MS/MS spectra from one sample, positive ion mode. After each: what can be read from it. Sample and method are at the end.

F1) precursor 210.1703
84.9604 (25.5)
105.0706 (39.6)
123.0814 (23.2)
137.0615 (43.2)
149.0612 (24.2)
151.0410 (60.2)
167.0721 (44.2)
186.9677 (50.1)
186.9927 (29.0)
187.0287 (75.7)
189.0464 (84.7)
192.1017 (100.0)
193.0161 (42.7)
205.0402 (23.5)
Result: No formula scored well. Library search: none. RT 0.8 min.

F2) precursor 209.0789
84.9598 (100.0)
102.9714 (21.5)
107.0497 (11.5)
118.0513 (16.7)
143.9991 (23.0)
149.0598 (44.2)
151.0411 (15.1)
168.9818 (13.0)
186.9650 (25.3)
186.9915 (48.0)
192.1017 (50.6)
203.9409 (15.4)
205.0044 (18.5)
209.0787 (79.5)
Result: No formula scored well. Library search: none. RT 0.8 min.

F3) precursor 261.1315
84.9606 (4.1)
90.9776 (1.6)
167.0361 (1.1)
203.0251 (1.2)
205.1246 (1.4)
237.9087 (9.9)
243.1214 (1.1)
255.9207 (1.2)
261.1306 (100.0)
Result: Ion formula C10H22NaO6+; adduct and structure open. This ion alone may not settle the call. RT 0.8 min.

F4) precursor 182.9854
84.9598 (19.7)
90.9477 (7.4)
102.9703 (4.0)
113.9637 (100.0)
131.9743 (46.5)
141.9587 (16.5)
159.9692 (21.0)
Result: Reads as inorganic or metal-containing ion. RT 0.8 min.

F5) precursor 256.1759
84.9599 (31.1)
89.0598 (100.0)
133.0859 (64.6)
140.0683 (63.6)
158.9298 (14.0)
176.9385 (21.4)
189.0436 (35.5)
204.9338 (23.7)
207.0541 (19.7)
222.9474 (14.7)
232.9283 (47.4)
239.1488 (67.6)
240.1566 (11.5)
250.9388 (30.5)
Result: Ion formula C10H26NO6+; adduct and structure open. This ion alone may not settle the call. Much of the strong signal is not assigned to this ion. RT 0.8 min.

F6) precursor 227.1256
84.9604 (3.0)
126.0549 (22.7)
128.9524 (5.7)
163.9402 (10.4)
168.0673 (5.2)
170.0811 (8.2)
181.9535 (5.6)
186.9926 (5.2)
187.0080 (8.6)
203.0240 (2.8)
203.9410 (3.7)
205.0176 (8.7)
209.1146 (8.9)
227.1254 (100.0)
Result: Best ion formula, uncertain: C10H20NaO4+. A better scan would help confirm this. RT 0.8 min.

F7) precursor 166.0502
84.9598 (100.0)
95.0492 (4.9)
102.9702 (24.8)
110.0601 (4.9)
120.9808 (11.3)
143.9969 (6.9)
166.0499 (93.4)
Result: Probably not a sample metabolite as such: calcium adduct ion, CaC2H12N3O3+. RT 0.8 min.

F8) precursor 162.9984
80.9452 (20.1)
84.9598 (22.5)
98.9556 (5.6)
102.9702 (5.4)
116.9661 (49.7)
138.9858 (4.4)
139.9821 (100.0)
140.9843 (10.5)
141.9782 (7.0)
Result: Reads as inorganic or metal-containing ion. RT 0.9 min.

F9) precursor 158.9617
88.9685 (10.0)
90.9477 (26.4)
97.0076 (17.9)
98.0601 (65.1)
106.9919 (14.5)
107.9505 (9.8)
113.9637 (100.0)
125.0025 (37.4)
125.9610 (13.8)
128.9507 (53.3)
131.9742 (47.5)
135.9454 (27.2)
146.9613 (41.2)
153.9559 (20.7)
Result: Reads as inorganic or metal-containing ion. RT 0.9 min.

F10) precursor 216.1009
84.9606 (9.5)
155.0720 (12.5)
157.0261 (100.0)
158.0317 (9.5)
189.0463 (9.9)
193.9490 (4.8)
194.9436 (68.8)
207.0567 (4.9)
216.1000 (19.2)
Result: Best ion formula, uncertain: C11H15NNaO2+. This ion alone may not settle the call. RT 0.9 min.
Annotated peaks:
- 157.0261: C8H6NaO2+ (C3H9N lost)
- 216.1000: precursor

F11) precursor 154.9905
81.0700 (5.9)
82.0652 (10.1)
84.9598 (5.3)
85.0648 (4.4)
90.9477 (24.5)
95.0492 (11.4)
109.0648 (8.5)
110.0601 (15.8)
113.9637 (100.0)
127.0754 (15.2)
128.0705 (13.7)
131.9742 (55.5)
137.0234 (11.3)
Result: Reads as inorganic or metal-containing ion. RT 0.9 min.

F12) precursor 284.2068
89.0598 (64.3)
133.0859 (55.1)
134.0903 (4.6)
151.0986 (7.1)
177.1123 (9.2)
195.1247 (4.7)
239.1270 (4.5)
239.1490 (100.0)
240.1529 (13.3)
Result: [M+NH4]+ of C12H26O6; best candidate, uncertain: 3,6,9,12,15-Pentaoxaheptadecan-1-ol, CCOCCOCCOCCOCCOCCO. RT 0.9 min.
Chance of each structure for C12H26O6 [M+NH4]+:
- 0.55 3,6,9,12,15-Pentaoxaheptadecan-1-ol, CCOCCOCCOCCOCCOCCO
- 0.45 other
Annotated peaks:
- 89.0598: C4H9O2+
- 133.0859: C6H13O3+
- 239.1490: C10H23O6+ (C2H7N lost)

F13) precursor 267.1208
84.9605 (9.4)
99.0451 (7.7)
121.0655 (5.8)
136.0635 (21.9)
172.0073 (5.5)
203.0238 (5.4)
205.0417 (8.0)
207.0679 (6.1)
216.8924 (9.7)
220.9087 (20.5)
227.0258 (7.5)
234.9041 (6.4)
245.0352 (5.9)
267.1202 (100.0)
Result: No formula scored well. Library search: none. RT 0.9 min.

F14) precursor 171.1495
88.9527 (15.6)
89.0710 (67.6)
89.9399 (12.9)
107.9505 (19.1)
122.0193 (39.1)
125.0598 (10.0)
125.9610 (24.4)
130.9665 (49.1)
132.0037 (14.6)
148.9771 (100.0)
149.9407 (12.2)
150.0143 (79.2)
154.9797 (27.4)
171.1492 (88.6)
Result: Best ion formula, uncertain: C9H19N2O+. A better scan would help confirm this. Much of the strong signal is not assigned to this ion. RT 1.0 min.

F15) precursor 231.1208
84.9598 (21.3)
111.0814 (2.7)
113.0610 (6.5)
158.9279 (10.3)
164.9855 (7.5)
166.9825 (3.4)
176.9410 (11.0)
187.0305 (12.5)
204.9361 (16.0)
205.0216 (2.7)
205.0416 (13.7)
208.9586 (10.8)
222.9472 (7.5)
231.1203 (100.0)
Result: Ion formula C9H20NaO5+; adduct and structure open. This ion alone may not settle the call. RT 1.0 min.

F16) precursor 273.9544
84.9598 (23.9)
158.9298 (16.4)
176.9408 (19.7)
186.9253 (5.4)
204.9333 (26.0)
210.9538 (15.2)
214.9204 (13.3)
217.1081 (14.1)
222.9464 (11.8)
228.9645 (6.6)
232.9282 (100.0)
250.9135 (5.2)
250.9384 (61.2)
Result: Reads as inorganic or metal-containing ion. RT 1.0 min.

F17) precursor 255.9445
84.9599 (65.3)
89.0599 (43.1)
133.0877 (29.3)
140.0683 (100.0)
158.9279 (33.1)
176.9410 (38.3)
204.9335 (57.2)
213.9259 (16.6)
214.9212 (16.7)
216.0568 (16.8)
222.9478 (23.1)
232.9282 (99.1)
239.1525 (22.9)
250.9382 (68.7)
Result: Reads as inorganic or metal-containing ion. RT 1.0 min.

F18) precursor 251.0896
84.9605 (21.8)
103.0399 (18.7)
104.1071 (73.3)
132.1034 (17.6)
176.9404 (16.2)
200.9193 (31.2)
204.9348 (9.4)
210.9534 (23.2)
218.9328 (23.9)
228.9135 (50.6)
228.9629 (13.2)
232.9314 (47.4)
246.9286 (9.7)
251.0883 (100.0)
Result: Small ions: 104.1071 C5H14NO+. No formula scored well. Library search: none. RT 1.1 min.

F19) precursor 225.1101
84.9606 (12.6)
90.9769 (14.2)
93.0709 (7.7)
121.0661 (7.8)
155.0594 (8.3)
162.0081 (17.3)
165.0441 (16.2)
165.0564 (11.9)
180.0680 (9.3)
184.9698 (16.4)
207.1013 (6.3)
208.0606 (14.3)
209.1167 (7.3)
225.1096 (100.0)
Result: Best ion formula, uncertain: C10H18NaO4+. RT 1.1 min.

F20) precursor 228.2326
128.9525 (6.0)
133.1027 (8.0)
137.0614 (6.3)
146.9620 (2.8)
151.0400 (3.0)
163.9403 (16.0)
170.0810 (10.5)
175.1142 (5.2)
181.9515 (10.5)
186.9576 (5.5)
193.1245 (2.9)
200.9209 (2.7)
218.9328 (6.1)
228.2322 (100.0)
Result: Reads as inorganic or metal-containing ion. RT 1.1 min.

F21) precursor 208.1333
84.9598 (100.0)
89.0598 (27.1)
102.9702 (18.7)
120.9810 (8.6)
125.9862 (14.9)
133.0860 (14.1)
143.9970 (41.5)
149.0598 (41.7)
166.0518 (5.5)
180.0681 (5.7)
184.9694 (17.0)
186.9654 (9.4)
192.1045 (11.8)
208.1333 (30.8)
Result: Best ion formula, uncertain: C12H18NO2+. Much of the strong signal is not assigned to this ion. RT 1.1 min.

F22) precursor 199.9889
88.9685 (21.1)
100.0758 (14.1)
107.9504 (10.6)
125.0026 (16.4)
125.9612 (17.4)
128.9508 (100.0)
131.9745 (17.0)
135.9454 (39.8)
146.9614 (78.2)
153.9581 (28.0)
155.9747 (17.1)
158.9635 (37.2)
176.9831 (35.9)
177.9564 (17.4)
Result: Reads as inorganic or metal-containing ion. RT 1.1 min.

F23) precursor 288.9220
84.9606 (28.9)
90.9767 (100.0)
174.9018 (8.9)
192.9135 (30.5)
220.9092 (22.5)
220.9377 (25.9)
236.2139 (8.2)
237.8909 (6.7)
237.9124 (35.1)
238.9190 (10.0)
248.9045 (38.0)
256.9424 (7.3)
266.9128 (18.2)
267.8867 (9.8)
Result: Reads as inorganic or metal-containing ion. RT 1.2 min.

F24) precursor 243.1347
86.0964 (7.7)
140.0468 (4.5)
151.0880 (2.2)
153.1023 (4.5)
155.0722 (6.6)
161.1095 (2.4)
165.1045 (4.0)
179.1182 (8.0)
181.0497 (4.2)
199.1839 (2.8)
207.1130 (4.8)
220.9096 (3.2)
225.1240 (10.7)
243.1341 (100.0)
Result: Best ion formula, uncertain: C11H19N2O4+. RT 1.2 min.
Annotated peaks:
- 86.0964: C5H12N+
- 140.0468: C7H8O3+•
- 153.1023: C8H13N2O+ (C3H6O3 lost)
- 155.0722: C11H9N+•
- 179.1182: C10H15N2O+ (CH2O2 + H2O lost)
- 207.1130: C11H15N2O2+ (2 H2O lost)
- 225.1240: C11H17N2O3+ (H2O lost)
- 243.1341: precursor

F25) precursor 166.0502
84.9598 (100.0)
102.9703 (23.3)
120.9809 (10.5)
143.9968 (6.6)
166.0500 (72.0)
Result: Probably not a sample metabolite as such: calcium adduct ion, CaC2H12N3O3+. RT 1.2 min.

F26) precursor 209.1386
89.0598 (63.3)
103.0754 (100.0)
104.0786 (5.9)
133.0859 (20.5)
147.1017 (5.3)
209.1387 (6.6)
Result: [M+H]+ of C9H20O5, probably COCCOCCOCCOCCO. RT 1.3 min.
Chance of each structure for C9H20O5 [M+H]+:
- 0.82 COCCOCCOCCOCCO
- 0.18 other
Annotated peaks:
- 89.0598: C4H9O2+
- 103.0754: C5H11O2+
- 133.0859: C6H13O3+ (C3H8O2 lost)
- 147.1017: C7H15O3+ (C2H6O2 lost)
- 209.1387: precursor

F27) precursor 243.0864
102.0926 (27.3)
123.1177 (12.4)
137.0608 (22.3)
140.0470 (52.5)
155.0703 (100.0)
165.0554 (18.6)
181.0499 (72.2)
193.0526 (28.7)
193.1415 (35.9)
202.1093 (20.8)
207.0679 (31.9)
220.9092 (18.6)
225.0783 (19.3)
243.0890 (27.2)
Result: [M+H]+ of C11H14O6; best candidate, uncertain: 2,3-dihydroxy-1-(4-hydroxy-3,5-dimethoxyphenyl)propan-1-one, COc1cc(C(=O)C(O)CO)cc(OC)c1O. A better scan would help confirm this. RT 1.3 min.
Chance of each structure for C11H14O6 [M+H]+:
- 0.51 2,3-dihydroxy-1-(4-hydroxy-3,5-dimethoxyphenyl)propan-1-one, COc1cc(C(=O)C(O)CO)cc(OC)c1O
- 0.03 methyl 2-hydroxy-2-(4-hydroxy-3,5-dimethoxyphenyl)acetate, COC(=O)C(O)c1cc(OC)c(O)c(OC)c1
- 0.03 syringylglycerol, COc1cc(C(=O)OCCO)cc(OC)c1O
- 0.43 other
Annotated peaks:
- 140.0470: C7H8O3+•
- 155.0703: C8H11O3+ (C3H4O3 lost)
- 165.0554: C9H9O3+ (C2H6O3 lost)
- 181.0499: C9H9O4+ (C2H6O2 lost)
- 243.0890: precursor

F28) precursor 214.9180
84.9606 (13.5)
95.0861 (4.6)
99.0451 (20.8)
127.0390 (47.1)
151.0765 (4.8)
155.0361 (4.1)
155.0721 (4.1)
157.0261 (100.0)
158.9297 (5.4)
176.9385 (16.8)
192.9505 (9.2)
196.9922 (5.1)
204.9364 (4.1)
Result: Reads as inorganic or metal-containing ion. A better scan would help confirm this. RT 1.3 min.

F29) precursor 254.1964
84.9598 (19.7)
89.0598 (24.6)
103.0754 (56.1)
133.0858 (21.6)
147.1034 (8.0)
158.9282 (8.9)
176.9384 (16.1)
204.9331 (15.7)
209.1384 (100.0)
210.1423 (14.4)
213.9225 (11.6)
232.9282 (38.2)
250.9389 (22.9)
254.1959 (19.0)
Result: C11H28NO5+; most likely C11H24O5 as [M+NH4]+. No structure assigned. A better scan would help confirm this. RT 1.3 min.
Chance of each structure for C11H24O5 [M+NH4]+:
- 0.15 1-[2-[2-(2-ethoxyethoxy)ethoxy]ethoxy]-2-methoxyethane, CCOCCOCCOCCOCCOC
- 0.85 other
Annotated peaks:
- 89.0598: C4H9O2+
- 103.0754: C5H11O2+
- 133.0858: C6H13O3+
- 209.1384: C9H21O5+ (C2H7N lost)
- 254.1959: precursor

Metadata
Organism or sample type: Zea mays with Bacillus subtilis
Mass spectrometer: Q-Exactive
Study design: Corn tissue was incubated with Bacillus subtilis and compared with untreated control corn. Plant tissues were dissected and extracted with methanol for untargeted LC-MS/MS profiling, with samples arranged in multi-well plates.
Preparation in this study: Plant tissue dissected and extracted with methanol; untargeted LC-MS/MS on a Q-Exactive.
Treatment: Bacillus subtilis inoculation
Extract: methanol
Material: corn plant tissue
Study: Corn-Bacillus Interaction V
Keywords: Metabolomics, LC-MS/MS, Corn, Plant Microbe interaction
